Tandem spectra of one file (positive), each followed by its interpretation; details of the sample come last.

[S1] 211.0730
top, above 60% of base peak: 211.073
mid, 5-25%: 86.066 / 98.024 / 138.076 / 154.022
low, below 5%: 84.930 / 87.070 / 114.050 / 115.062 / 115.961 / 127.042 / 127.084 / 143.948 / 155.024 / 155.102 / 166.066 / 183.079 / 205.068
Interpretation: Losses from the precursor: CO to 183.079. By mass alone: 98.024 C4H4NO2+. No formula scored well. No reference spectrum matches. Retention 314 s.

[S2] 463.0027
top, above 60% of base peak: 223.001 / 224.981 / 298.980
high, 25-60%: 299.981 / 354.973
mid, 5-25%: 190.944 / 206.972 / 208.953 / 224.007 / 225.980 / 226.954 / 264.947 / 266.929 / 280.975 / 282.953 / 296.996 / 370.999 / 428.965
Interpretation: Likely inorganic or metal-containing ion. Retention 358 s.

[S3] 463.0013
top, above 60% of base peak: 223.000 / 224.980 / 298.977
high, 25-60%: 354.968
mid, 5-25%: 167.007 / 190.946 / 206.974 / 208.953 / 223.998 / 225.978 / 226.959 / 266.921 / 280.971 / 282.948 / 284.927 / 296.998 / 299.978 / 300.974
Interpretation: Likely inorganic or metal-containing ion. Retention 355 s.

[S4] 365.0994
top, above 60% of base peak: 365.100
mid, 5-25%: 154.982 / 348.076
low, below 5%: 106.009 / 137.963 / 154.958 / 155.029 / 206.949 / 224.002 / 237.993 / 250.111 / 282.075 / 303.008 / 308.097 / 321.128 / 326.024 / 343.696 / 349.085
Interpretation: Ranked ion formulas (unconfirmed): C13H21N2O8S+ (score 0.30, explains 63%). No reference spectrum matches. Retention 266 s.

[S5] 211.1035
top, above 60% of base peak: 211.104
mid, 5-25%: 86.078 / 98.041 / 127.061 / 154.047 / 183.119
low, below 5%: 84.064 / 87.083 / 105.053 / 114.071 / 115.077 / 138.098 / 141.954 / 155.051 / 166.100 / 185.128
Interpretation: By mass alone: 105.053 C4H9O3+. No formula scored well. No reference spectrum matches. Retention 434 s.

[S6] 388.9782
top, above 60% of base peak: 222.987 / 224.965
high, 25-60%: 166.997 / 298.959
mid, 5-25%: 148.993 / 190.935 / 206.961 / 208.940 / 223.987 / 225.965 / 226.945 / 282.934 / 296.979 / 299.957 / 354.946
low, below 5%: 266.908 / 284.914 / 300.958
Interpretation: Likely inorganic or metal-containing ion. Retention 306 s.

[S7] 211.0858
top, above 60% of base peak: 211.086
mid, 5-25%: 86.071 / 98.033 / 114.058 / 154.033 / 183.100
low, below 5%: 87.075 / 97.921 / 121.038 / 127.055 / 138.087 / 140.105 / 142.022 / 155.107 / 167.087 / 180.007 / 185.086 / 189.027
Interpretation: By mass alone: 127.055 C10H7+. No formula scored well. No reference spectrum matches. Retention 360 s.

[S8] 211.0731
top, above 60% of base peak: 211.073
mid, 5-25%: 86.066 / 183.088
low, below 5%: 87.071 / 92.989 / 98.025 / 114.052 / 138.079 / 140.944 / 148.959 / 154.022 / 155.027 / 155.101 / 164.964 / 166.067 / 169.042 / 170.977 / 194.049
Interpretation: By mass alone: 98.025 C4H4NO2+. No formula scored well. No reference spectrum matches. Retention 314 s.

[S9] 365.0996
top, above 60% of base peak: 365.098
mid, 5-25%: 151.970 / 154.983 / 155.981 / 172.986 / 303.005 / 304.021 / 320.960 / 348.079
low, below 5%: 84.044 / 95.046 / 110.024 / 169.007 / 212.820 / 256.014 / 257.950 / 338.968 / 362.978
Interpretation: By mass alone: 110.024 C5H4NO2+, 84.044 C4H6NO+. Commonly read as 84.044 (glutamate or glutamine fragment), though other structures fit. No formula scored well. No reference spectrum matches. Retention 267 s.

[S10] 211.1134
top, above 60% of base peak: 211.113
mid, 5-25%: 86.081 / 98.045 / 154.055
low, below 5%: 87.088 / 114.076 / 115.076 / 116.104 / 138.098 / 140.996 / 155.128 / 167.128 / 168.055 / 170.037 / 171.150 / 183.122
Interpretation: No formula scored well. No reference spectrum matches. Retention 471 s.

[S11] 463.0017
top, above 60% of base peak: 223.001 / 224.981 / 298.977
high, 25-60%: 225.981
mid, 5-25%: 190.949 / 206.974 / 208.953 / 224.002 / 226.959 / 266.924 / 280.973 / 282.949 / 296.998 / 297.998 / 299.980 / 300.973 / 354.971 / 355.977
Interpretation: Likely inorganic or metal-containing ion. Retention 357 s.

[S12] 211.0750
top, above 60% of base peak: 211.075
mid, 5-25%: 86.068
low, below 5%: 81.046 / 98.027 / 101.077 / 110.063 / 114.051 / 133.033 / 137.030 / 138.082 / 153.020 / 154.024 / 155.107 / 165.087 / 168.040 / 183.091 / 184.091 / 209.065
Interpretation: By mass alone: 81.046 C4H5N2+. No formula scored well. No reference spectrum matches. Retention 320 s.

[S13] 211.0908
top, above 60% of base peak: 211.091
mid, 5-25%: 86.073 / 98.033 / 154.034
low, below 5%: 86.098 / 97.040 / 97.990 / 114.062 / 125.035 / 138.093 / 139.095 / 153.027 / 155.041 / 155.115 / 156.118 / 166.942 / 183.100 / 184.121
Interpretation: By mass alone: 138.093 C8H12NO+, 97.040 C4H5N2O+. No formula scored well. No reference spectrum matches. Retention 382 s.

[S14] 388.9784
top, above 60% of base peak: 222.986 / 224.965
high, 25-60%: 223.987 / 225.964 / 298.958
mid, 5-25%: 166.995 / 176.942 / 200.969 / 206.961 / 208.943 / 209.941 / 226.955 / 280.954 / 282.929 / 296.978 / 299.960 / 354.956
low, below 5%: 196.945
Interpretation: Likely inorganic or metal-containing ion. Retention 307 s.

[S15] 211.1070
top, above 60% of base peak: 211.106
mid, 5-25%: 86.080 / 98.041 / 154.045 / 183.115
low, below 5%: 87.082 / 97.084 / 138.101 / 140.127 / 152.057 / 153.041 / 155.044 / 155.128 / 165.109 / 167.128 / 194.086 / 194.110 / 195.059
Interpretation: Losses from the precursor: C4H8 to 155.044. No formula scored well. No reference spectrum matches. Retention 449 s.

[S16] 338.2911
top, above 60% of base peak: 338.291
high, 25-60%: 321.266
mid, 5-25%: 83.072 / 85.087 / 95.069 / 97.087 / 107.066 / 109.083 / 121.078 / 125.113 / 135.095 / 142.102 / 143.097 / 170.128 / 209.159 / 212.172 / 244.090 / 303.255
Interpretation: Losses from the precursor: NH3 to 321.266, H2O + NH3 to 303.255. No formula scored well. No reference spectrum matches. Retention 465 s.

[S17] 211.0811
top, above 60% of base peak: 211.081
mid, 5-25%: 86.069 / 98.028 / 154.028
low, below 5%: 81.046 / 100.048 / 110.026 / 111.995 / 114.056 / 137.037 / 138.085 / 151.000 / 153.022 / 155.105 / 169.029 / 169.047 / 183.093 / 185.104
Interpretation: By mass alone: 114.056 C5H8NO2+, 86.069 C3H8N3+, 81.046 C4H5N2+. Ranked ion formulas (unconfirmed): C8H11N4O3+ (score 0.08, explains 40%). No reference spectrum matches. Retention 343 s.

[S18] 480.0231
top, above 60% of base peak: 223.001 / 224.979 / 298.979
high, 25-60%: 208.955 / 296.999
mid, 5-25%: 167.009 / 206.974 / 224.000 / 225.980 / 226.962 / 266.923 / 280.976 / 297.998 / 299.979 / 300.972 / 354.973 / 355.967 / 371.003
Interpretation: Likely inorganic or metal-containing ion. Retention 356 s.

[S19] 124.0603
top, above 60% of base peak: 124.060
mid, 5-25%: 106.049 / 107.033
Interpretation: Best ion formula, uncertain: C3H10NO4+. Retention 421 s.
Annotated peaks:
  106.049 C3H8NO3+ (loss of H2O)
  107.033 C3H7O4+ (loss of NH3)
  124.060 C3H10NO4+ precursor

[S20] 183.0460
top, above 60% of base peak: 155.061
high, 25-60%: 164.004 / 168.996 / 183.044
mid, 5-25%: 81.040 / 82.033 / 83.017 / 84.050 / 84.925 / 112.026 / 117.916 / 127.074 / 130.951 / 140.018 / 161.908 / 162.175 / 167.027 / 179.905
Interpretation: No formula scored well. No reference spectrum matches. Retention 289 s.

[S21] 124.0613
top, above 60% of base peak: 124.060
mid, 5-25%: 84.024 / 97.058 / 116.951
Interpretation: Best ion formula, uncertain: C3H10NO4+. This scan alone may not settle the call. Retention 427 s.

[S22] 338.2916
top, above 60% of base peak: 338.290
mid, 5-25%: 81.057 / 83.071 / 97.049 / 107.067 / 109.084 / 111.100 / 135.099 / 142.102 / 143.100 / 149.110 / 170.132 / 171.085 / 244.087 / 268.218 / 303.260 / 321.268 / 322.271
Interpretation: By mass alone: 97.049 C3H5N4+. No formula scored well. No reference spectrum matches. Retention 466 s.

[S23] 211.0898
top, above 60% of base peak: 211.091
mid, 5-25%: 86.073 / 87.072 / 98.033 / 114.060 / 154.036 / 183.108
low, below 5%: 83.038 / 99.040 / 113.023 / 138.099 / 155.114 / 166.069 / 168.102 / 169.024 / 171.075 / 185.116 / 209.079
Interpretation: By mass alone: 98.033 C3H4N3O+. No formula scored well. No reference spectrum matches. Retention 379 s.

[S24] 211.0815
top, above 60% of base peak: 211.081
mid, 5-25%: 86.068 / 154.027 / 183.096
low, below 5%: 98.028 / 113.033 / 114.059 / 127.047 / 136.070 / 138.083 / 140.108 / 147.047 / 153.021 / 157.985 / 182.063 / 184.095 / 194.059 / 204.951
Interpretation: By mass alone: 140.108 C8H14NO+, 113.033 C4H5N2O2+. No formula scored well. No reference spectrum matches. Retention 343 s.

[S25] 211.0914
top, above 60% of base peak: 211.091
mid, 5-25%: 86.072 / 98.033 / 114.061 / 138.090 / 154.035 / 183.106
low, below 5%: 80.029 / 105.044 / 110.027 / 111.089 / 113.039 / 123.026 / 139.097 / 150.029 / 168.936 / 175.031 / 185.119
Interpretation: By mass alone: 98.033 C3H4N3O+. No formula scored well. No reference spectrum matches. Retention 383 s.

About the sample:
Organism listed for the study: Escherichia coli
Acquired on: maXis 4G
Preparation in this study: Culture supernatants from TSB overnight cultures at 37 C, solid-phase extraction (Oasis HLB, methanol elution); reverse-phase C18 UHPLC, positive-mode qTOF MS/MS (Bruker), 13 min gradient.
Medium: tryptic soy broth
Material: culture supernatant
Extract: solid-phase extraction, methanol eluate
Study: AMG Bloom Attack
Keywords: bacteria, cultures, bloom
Repository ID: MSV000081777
